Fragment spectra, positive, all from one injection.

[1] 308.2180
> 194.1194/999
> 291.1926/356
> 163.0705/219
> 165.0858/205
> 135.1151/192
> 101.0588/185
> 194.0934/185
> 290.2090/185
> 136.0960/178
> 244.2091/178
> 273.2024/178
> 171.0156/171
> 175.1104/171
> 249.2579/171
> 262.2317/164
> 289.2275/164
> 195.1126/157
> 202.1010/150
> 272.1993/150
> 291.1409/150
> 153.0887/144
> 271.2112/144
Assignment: Tentative composition C16H31NNaO3+. This ion alone may not settle the call. Some main peaks are unassigned, so the spectrum may be mixed. It comes off at 363 s.

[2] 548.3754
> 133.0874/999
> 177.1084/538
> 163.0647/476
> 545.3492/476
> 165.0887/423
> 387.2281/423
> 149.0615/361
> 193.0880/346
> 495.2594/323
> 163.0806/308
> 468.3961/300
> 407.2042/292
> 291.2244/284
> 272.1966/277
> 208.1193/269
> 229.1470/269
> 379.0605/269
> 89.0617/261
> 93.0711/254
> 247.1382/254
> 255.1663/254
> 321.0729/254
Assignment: Low-mass fragments fit 93.0711 C7H9+. It comes off at 379 s.

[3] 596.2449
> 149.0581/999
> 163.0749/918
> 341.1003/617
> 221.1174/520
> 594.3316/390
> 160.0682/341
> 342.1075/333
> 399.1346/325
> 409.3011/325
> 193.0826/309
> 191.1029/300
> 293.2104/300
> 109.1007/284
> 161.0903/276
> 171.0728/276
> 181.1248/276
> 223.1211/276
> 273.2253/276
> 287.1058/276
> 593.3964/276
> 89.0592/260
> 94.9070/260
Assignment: Low-mass fragments fit 161.0903 C6H13N2O3+, 89.0592 C4H9O2+. It comes off at 391 s.

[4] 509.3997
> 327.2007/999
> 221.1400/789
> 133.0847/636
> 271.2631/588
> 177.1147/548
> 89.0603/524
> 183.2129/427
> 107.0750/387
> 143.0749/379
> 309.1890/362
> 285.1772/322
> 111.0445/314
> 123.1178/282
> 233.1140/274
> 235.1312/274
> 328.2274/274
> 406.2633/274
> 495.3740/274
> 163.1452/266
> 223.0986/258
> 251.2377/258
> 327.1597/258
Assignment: Likely formula C27H56O8 ([M+H]+, ion C27H57O8+). A better scan would help confirm this. Estimated probability 0.76. It comes off at 400 s.
Structure candidates for C27H56O8 [M+H]+, most likely first: CCCCCCCCCCCCCOCCOCCOCCOCCOCCOCCOCCO 20%; CC(C)CCCCCCCCCCOCCOCCOCCOCCOCCOCCOCCO 8%; none of these 72%

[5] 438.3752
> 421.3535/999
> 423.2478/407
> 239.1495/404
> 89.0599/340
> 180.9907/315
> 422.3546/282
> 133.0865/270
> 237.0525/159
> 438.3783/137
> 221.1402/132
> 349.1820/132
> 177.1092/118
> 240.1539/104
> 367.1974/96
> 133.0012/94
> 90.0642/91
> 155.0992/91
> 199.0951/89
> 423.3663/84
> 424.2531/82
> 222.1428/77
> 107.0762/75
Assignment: Tentative composition C23H52NO6+. This ion alone may not settle the call. Estimated probability 0.54. It comes off at 403 s.

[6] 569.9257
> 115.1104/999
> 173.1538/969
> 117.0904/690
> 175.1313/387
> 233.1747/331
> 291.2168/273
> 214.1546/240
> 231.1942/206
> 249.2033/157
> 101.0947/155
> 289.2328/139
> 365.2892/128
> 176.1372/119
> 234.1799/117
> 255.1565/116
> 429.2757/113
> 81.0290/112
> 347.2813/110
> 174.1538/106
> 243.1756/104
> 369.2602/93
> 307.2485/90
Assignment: No annotation. It comes off at 509 s.

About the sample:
Study organism: Homo sapiens
Acquired on: maXis
Study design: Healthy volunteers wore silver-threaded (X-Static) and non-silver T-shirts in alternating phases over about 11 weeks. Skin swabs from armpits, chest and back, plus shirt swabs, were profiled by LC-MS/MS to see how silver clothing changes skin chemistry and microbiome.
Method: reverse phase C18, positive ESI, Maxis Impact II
Project: Lululemon clothes study
Repository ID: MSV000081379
